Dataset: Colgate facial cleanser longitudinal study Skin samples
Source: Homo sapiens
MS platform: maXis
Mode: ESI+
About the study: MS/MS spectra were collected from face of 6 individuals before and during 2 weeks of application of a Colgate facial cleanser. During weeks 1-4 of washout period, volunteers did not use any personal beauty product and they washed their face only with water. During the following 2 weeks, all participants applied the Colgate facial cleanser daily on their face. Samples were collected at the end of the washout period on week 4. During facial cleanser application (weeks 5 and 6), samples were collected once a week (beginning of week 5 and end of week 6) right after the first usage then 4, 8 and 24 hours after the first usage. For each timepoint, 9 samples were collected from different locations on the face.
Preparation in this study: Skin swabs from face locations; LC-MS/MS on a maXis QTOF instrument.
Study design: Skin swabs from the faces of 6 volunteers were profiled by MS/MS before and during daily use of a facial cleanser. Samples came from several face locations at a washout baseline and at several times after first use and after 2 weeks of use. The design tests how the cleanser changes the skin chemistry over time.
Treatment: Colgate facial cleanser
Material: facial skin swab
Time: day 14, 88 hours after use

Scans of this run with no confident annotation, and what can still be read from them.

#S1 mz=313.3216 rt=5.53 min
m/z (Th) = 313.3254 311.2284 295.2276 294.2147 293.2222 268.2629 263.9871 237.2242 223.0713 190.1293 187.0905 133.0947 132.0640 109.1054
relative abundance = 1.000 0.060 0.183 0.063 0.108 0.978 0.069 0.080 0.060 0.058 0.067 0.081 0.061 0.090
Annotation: Neutral losses: C2H7N to 268.2629. No formula scored well. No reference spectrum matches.

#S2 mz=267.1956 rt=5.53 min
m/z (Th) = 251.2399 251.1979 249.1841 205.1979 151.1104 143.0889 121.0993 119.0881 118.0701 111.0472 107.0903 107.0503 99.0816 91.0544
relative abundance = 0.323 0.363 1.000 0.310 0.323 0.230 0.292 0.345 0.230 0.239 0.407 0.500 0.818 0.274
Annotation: Neutral losses: H2O to 249.1841. By mass alone: 99.0816 C6H11O+, 91.0544 C7H7+. Possible markers: 91.0544 (benzyl or tropylium). No formula scored well. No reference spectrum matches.

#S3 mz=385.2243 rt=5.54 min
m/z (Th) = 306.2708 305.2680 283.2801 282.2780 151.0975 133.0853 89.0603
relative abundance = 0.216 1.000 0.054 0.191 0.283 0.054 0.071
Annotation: Tentatively 2-[2-(2-undecoxyethoxy)ethoxy]ethyl hydrogen sulfate, CCCCCCCCCCCOCCOCCOCCOS(=O)(=O)O or a related isomer (C17H36O7S, [M+H]+).
Possible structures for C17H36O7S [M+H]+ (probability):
- 2-[2-(2-undecoxyethoxy)ethoxy]ethyl hydrogen sulfate, CCCCCCCCCCCOCCOCCOCCOS(=O)(=O)O: 0.61
- not listed: 0.39
Peaks:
- 89.0603 C4H9O2+
- 133.0853 C6H13O3+
- 151.0975 C6H15O4+
- 305.2680 C17H37O4+

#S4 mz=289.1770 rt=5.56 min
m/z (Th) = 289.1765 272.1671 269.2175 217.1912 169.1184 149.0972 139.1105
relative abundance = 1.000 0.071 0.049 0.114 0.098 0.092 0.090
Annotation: C16H26NaO3+; most likely C16H26O3 as [M+Na]+. No structure assigned. Another ion of the same compound would help confirm this.
Peaks:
- 139.1105 C9H15O+
- 149.0972 C10H13O+
- 169.1184 C8H18NaO2+
- 289.1765 precursor

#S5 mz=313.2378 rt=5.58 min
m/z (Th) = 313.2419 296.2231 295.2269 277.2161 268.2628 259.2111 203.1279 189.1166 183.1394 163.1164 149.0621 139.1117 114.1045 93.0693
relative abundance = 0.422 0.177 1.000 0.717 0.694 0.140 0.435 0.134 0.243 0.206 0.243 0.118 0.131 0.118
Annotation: C18H33O4+; most likely C18H32O4 as [M+H]+. No structure assigned.
Peaks:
- 93.0693 C7H9+
- 139.1117 C9H15O+
- 203.1279 C10H19O4+
- 277.2161 C18H29O2+
- 295.2269 C18H31O3+

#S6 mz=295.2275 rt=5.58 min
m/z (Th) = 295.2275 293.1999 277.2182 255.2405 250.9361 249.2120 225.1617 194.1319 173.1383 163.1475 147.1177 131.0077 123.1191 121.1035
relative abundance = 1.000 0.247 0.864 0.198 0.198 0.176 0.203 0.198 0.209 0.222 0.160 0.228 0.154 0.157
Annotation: Tentative composition C18H31O3+.

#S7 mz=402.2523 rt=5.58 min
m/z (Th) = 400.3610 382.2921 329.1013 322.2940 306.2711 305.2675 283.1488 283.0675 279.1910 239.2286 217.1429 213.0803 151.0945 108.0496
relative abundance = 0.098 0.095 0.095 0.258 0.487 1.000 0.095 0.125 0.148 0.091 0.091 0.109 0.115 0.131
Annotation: Tentative composition C17H40NO7S+. A better scan would help confirm this.

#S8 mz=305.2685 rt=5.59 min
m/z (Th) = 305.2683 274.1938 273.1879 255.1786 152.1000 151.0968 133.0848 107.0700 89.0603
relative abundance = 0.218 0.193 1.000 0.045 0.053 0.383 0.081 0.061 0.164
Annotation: C17H37O4+; most likely C17H36O4 as [M+H]+. No structure assigned.

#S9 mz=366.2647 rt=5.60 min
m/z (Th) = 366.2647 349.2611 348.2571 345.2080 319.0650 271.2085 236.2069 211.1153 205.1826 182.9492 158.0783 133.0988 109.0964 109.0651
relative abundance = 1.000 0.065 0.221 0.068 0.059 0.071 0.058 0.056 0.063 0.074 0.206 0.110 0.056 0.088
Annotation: Tentative composition C21H36NO4+. A better scan would help confirm this.

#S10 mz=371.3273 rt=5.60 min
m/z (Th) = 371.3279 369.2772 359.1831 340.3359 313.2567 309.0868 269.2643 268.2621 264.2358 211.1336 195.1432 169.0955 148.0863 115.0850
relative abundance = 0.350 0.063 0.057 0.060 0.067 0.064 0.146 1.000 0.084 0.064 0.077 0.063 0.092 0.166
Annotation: Tentative composition C21H43N2O3+. A better scan would help confirm this.
Peaks:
- 169.0955 C8H13N2O2+
- 268.2621 C17H34NO+
- 371.3279 precursor

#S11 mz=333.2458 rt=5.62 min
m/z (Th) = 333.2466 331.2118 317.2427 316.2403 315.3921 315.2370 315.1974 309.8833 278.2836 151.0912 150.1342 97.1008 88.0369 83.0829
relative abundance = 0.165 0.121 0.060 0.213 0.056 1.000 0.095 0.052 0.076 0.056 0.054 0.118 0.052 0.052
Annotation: Neutral losses: H2O to 315.2370. By mass alone: 97.1008 C7H13+. Formula candidates: C18H37O3S+ 0.36. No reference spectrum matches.

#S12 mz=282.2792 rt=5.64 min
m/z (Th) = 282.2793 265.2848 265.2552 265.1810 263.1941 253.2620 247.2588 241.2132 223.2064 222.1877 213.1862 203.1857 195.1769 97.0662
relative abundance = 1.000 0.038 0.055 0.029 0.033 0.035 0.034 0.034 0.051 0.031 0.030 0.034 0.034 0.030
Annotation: Tentative composition C18H36NO+.

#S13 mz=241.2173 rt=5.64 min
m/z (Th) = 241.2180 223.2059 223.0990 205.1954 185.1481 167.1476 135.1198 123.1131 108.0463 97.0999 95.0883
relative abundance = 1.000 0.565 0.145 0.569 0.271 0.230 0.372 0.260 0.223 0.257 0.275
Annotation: Tentative composition C15H29O2+.

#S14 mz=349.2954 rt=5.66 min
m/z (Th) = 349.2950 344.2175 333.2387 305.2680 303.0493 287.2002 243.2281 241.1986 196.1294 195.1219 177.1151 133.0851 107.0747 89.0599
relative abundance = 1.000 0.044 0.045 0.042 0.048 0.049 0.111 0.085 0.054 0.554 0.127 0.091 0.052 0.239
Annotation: C19H41O5+; most likely C19H40O5 as [M+H]+. No structure assigned. A better scan would help confirm this.
Possible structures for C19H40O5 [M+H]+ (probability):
- 2-[2-[2-(2-undecoxyethoxy)ethoxy]ethoxy]ethanol, CCCCCCCCCCCOCCOCCOCCOCCO: 0.31
- 2-[2-[2-[2-(3-methyldecoxy)ethoxy]ethoxy]ethoxy]ethanol, CCCCCCCC(C)CCOCCOCCOCCOCCO: 0.06
- 2-[2-[2-[2-(2-methyldecoxy)ethoxy]ethoxy]ethoxy]ethanol, CCCCCCCCC(C)COCCOCCOCCOCCO: 0.04
- 2-[2-[2-(2-undecan-5-yloxyethoxy)ethoxy]ethoxy]ethanol, CCCCCCC(CCCC)OCCOCCOCCOCCO: 0.03
- not listed: 0.56
Peaks:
- 195.1219 C8H19O5+
- 305.2680 C17H37O4+
- 349.2950 precursor

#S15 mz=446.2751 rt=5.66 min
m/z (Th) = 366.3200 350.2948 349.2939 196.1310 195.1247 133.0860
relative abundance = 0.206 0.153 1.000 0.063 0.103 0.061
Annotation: Tentatively CCCCCCCCCCCOCCOCCOCCOCCOS(=O)(=O)O or a related isomer (C19H40O8S, [M+NH4]+). Likely class: Organic sulfuric acids and derivatives.
Possible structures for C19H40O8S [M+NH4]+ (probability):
- CCCCCCCCCCCOCCOCCOCCOCCOS(=O)(=O)O: 0.59
- not listed: 0.41
Peaks:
- 133.0860 C6H13O3+
- 349.2939 C19H41O5+

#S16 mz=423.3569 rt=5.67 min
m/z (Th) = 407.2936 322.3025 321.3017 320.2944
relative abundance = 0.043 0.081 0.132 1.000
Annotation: Tentative composition C25H47N2O3+. A better scan would help confirm this.
Possible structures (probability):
- CCCCCCC(O)CC=CCCCCCCCC(=O)NCCC[N+](C)(C)CC(=O)[O-] as [M+H-H2O]+: 0.27
- CCCCCC=CCC=CCCCCCCCC(=O)NCCC[N+](C)(C)CC(=O)[O-] as [M+H]+: 0.06
- not listed: 0.67
Peaks:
- 320.2944 C21H38NO+

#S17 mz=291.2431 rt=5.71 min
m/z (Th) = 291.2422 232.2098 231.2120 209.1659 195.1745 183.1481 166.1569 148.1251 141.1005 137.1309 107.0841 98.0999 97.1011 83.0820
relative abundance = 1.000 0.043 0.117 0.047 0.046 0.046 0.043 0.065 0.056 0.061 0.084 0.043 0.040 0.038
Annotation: C18H31N2O+; most likely C18H30N2O as [M+H]+. No structure assigned. A better scan would help confirm this.
Peaks:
- 97.1011 C7H13+
- 107.0841 C8H11+
- 137.1309 C10H17+
- 183.1481 C10H19N2O+
- 195.1745 C13H23O+
- 209.1659 C12H21N2O+
- 231.2120 C17H27+
- 291.2422 precursor

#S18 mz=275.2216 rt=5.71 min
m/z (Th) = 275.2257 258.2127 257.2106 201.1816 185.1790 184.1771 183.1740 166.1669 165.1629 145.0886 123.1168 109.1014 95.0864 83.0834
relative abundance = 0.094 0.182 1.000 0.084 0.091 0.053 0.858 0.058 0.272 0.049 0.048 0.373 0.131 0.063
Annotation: Likely the lipid MG 12:0 (C15H30O4, [M+H]+).
Peaks:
- 95.0864 C7H11+
- 109.1014 C8H13+
- 123.1168 C9H15+
- 165.1629 C12H21+
- 183.1740 C12H23O+
- 257.2106 C15H29O3+

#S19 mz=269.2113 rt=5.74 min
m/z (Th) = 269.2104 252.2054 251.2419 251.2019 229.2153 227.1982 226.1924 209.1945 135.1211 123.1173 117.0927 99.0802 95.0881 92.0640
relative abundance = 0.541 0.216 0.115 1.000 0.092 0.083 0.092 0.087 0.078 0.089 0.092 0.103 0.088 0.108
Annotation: C16H29O3+; most likely C16H28O3 as [M+H]+. No structure assigned.
Possible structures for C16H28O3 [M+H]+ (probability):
- NP45, CC1(C)CCCC2(C)C1CCC(C)(O)C2CC(=O)O: 0.14
- CC(C)CC1CC=CCC(C)C(O)CCCC(=O)O1: 0.05
- Pseudopyronine A, CCCCCCC1=C(O)CC(CCCCC)OC1=O: 0.04
- not listed: 0.77
Peaks:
- 99.0802 C6H11O+
- 123.1173 C9H15+
- 251.2019 C16H27O2+
- 269.2104 precursor

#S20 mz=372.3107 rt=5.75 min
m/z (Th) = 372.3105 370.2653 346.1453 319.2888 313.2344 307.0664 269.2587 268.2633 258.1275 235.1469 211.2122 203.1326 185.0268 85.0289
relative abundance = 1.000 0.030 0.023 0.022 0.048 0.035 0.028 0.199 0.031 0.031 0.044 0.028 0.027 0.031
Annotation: Tentative composition C21H42NO4+.

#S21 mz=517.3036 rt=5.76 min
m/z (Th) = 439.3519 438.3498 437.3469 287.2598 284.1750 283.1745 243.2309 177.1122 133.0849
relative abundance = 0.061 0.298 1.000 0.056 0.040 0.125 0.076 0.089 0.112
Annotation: C23H49O10S+; most likely C23H48O10S as [M+H]+. No structure assigned. Likely class: Organic sulfuric acids and derivatives.
Possible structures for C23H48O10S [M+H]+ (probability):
- CCCCCCCCCCCOCCOCCOCCOCCOCCOCCOS(=O)(=O)O (in silico): 0.18
- not listed: 0.82
Peaks:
- 133.0849 C6H13O3+
- 177.1122 C8H17O4+
- 243.2309 C15H31O2+
- 287.2598 C17H35O3+
- 437.3469 C23H49O7+

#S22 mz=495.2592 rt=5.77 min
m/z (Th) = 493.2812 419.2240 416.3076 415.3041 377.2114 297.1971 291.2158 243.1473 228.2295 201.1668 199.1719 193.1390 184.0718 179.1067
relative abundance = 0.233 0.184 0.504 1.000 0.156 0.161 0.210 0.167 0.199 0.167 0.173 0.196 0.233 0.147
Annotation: Tentative composition C21H44NaO9S+. Another ion of the same compound would help confirm this.

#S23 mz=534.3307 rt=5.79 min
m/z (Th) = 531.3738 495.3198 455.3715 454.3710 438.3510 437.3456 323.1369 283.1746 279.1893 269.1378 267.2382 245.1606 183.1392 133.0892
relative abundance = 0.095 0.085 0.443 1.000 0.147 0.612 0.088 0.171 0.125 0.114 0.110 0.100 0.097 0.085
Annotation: Tentative composition C23H52NO10S+. A better scan would help confirm this.

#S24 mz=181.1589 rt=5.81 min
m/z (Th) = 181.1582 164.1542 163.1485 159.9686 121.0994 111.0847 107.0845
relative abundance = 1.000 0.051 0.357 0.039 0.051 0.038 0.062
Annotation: Ion formula C12H21O+; adduct and structure open. A better scan would help confirm this.
Peaks:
- 107.0845 C8H11+
- 163.1485 C12H19+
- 181.1582 precursor

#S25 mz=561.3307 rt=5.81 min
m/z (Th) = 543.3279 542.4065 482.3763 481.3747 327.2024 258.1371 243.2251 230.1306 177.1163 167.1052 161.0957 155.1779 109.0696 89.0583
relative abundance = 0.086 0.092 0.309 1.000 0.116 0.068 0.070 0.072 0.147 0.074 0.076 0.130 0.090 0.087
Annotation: Tentatively CCCCCCCCCCCOCCOCCOCCOCCOCCOCCOCCOS(=O)(=O)O or a related isomer (C25H52O11S, [M+H]+). Likely class: Organic sulfuric acids and derivatives. A better scan would help confirm this.
Possible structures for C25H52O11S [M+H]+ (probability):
- CCCCCCCCCCCOCCOCCOCCOCCOCCOCCOCCOS(=O)(=O)O: 0.68
- not listed: 0.32
Peaks:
- 89.0583 C4H9O2+
- 155.1779 C11H23+
- 161.0957 C11H13O+
- 167.1052 C10H15O2+
- 327.2024 C14H31O8+
- 481.3747 C25H53O8+

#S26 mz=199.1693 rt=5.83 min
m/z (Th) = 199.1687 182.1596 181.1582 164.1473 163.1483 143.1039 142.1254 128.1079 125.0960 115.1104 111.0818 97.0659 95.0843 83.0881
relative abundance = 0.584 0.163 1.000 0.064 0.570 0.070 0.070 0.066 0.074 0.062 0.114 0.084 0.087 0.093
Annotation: Ion formula C12H23O2+; adduct and structure open. A better scan would help confirm this.
Peaks:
- 95.0843 C7H11+
- 97.0659 C6H9O+
- 115.1104 C7H15O+
- 125.0960 C8H13O+
- 163.1483 C12H19+
- 181.1582 C12H21O+

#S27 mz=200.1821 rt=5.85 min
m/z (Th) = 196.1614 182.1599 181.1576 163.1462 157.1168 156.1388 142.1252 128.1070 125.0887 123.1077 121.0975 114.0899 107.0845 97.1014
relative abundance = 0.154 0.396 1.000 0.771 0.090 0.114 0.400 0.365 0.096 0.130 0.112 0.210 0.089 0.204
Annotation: No formula scored well. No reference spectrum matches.

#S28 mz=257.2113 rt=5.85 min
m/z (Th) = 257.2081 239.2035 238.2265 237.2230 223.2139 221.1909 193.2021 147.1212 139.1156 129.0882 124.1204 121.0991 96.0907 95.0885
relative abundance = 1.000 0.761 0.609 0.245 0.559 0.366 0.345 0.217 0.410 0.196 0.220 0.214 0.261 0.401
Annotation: Neutral losses: 2 H2O to 221.1909. No formula scored well. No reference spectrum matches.

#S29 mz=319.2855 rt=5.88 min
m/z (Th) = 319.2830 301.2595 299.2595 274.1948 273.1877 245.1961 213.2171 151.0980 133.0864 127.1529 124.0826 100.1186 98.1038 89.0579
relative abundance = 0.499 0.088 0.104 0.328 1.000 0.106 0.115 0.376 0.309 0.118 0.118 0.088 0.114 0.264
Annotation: Ion formula C18H39O4+; adduct and structure open. A better scan would help confirm this. Much of the strong signal is not assigned to this ion.
